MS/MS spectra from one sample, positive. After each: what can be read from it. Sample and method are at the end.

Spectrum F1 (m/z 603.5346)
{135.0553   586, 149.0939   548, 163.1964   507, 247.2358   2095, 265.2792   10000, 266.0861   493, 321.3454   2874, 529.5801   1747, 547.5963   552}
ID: Best ion formula, uncertain: C39H71O4+. A better scan would help confirm this. Some main peaks are unassigned, so the spectrum may be mixed. Eluted at 1529 s.

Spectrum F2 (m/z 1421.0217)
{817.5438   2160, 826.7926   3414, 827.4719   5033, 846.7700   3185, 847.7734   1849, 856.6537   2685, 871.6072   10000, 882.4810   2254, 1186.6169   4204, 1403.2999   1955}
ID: Best ion formula, uncertain: C77H148NO17P2+. Some main peaks are unassigned, so the spectrum may be mixed. Eluted at 1534 s.

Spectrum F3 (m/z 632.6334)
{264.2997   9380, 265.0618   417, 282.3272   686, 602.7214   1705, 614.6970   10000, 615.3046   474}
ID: Ion formula C42H82NO2+; adduct and structure open. A better scan would help confirm this. Some main peaks are unassigned, so the spectrum may be mixed. Eluted at 1536 s.

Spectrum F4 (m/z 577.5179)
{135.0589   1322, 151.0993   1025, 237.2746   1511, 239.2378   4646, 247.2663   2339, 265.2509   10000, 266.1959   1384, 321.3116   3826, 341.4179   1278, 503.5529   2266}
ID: Ion formula C37H69O4+; adduct and structure open. A better scan would help confirm this. Eluted at 1537 s.

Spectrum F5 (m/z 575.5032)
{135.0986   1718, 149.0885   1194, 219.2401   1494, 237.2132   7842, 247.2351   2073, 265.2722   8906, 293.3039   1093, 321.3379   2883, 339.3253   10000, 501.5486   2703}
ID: Best ion formula, uncertain: C37H67O4+. Some main peaks are unassigned, so the spectrum may be mixed. Eluted at 1538 s.

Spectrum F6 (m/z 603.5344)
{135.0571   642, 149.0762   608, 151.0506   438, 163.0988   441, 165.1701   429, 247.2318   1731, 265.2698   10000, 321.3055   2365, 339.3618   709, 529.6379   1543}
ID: Best ion formula, uncertain: C39H71O4+. A better scan would help confirm this. Some main peaks are unassigned, so the spectrum may be mixed. Eluted at 1539 s.

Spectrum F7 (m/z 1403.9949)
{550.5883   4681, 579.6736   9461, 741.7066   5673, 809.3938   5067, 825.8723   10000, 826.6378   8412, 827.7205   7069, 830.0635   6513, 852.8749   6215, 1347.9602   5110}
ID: Best ion formula, uncertain: C77H145O17P2+. Another ion of the same compound would help confirm this. Some main peaks are unassigned, so the spectrum may be mixed. Eluted at 1541 s.

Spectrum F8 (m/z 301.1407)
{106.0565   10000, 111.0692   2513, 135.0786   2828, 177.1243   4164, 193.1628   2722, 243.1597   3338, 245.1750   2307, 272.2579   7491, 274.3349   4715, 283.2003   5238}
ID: Best ion formula, uncertain: C16H22NaO4+. A better scan would help confirm this. Eluted at 1546 s.

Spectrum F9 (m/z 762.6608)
{465.4731   2354, 491.4813   9917 C33H63O2+, 493.4930   4771, 517.5386   1180, 519.5119   10000 C35H67O2+, 521.5260   1202, 545.5241   1621, 547.5575   3447, 577.6124   914, 745.7392   2749}
ID: Ion C47H88NO6+, likely [M+NH4]+ of C47H84O6; structure open. Class: Glycerolipids. A better scan would help confirm this. Eluted at 1547 s.

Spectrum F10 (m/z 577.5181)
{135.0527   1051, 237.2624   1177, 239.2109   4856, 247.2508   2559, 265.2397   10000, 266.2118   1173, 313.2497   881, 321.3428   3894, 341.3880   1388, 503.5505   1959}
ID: Ion formula C37H69O4+; adduct and structure open. A better scan would help confirm this. Some main peaks are unassigned, so the spectrum may be mixed. Eluted at 1547 s.

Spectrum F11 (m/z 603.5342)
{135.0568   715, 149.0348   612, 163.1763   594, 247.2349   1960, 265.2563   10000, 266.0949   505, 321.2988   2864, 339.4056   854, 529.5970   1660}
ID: Ion formula C39H71O4+; adduct and structure open. A better scan would help confirm this. Some main peaks are unassigned, so the spectrum may be mixed. Eluted at 1550 s.

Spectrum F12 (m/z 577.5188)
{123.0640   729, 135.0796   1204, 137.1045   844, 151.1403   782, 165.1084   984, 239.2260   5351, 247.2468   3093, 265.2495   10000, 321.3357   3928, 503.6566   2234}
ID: Best ion formula, uncertain: C37H69O4+. Some main peaks are unassigned, so the spectrum may be mixed. Eluted at 1555 s.

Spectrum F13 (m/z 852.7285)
{101.0597   1477 C5H9O2+, 111.0441   2686 C6H7O2+, 129.0548   1649 C6H9O3+, 185.0811   1379 C9H13O4+, 265.2531   962 C18H33O+, 441.3218   1041 C25H45O6+, 467.3374   955 C27H47O6+, 553.4469   1417 C33H61O6+, 577.5200   10000 C37H69O4+, 579.4617   1537 C35H63O6+}
ID: Best ion formula, uncertain: C51H98NO8+. Eluted at 1555 s.

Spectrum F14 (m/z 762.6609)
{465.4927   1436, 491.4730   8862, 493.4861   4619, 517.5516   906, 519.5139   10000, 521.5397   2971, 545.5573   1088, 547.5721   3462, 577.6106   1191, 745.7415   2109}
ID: Best ion formula, uncertain: C47H88NO6+. Eluted at 1556 s.

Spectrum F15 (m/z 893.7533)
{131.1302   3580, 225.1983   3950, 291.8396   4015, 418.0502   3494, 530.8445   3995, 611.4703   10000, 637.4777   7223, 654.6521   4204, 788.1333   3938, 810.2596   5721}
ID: Ion formula C53H101N2O8+; adduct and structure open. Another ion of the same compound would help confirm this. Eluted at 1558 s.

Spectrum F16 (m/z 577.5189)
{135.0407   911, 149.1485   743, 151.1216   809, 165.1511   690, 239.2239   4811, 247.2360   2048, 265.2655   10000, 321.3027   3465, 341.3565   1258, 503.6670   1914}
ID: Ion formula C37H69O4+; adduct and structure open. A better scan would help confirm this. Some main peaks are unassigned, so the spectrum may be mixed. Eluted at 1565 s.

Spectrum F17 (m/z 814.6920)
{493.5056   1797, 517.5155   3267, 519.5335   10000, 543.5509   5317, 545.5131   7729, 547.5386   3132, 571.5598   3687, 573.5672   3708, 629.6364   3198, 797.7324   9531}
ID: Best ion formula, uncertain: C51H92NO6+. Eluted at 1567 s.

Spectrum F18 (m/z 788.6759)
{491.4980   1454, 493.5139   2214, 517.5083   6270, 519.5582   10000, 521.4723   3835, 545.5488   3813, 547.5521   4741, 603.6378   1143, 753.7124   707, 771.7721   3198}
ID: Best ion formula, uncertain: C49H90NO6+. Eluted at 1571 s.

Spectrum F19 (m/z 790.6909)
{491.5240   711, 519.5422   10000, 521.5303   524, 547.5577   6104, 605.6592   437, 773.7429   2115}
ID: Ion formula C49H92NO6+; adduct and structure open. A better scan would help confirm this. Eluted at 1573 s.

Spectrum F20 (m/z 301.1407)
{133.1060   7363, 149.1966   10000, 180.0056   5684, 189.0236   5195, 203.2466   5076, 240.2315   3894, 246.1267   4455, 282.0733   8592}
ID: Best ion formula, uncertain: C16H22NaO4+. A better scan would help confirm this. Some main peaks are unassigned, so the spectrum may be mixed. Eluted at 1574 s.

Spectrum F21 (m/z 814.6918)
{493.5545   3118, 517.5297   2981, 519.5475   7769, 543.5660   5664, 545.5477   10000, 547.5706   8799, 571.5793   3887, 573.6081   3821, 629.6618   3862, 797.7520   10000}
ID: Best ion formula, uncertain: C51H92NO6+. Eluted at 1575 s.

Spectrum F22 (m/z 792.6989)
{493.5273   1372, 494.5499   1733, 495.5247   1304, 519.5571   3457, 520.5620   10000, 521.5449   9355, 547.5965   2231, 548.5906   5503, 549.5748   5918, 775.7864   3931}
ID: Best ion formula, uncertain: C49H92NO6+. What was isolated is the M+2 isotope of that ion. Eluted at 1578 s.

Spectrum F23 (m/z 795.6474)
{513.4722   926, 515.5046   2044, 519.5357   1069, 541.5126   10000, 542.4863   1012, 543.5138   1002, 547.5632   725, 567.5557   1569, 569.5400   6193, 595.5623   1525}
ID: Ion formula C49H88NaO6+; adduct and structure open. A better scan would help confirm this. Eluted at 1582 s.

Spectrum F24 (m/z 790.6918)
{491.4866   638, 493.5164   2087, 519.5136   10000 C35H67O2+, 521.5297   1646 C35H69O2+, 545.5535   1013, 547.5388   5190, 573.5856   921, 575.6646   489, 773.7345   1943}
ID: Ion C49H92NO6+, likely [M+NH4]+ of C49H88O6; structure open. A better scan would help confirm this. Eluted at 1584 s.

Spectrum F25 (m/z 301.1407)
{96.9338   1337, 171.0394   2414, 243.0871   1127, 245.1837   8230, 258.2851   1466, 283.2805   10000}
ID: Best ion formula, uncertain: C16H22NaO4+. A better scan would help confirm this. Eluted at 1584 s.

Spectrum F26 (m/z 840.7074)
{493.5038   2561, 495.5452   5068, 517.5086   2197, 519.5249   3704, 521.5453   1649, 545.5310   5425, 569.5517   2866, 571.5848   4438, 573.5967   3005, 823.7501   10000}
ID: Best ion formula, uncertain: C53H94NO6+. Eluted at 1587 s.

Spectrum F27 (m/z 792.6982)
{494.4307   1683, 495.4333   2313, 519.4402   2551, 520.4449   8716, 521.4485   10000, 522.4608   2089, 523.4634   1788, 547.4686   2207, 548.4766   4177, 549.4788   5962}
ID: Best ion formula, uncertain: C49H92NO6+. What was isolated is the M+2 isotope of that ion. Eluted at 1588 s.

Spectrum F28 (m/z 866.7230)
{311.2710   726, 519.5704   768, 521.5297   10000 C35H69O2+, 545.5404   486, 547.5299   477, 571.5417   531, 595.5654   1240 C38H75O4+, 621.5762   942, 849.7817   3237}
ID: Best ion formula, uncertain: C55H96NO6+. Eluted at 1590 s.

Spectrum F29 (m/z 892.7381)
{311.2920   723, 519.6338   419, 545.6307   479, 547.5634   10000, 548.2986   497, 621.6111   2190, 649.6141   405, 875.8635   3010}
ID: Best ion formula, uncertain: C57H98NO6+. A better scan would help confirm this. Eluted at 1590 s.

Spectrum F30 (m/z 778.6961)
{95.0854   2019 C7H11+, 109.1012   1787 C8H13+, 121.1012   1499 C9H13+, 237.2216   1486 C16H29O+, 493.4260   2065 C31H57O4+, 507.4413   10000 C32H59O4+, 519.4413   2686 C33H59O4+, 533.4575   1808 C34H61O4+, 535.4731   4062 C34H63O4+, 547.4731   3081 C35H63O4+}
ID: Best ion formula, uncertain: C48H92NO6+. Eluted at 1592 s.

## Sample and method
Sample origin: Homo sapiens
Mass spectrometer: LTQ Orbitrap Velos
Dose: 30 uM
Method: positive ion mode lipidomics, LC-MS/MS
Time: 72 h
Material: cultured cells (lipid extract)
Strain: Huh7 cell line
Study: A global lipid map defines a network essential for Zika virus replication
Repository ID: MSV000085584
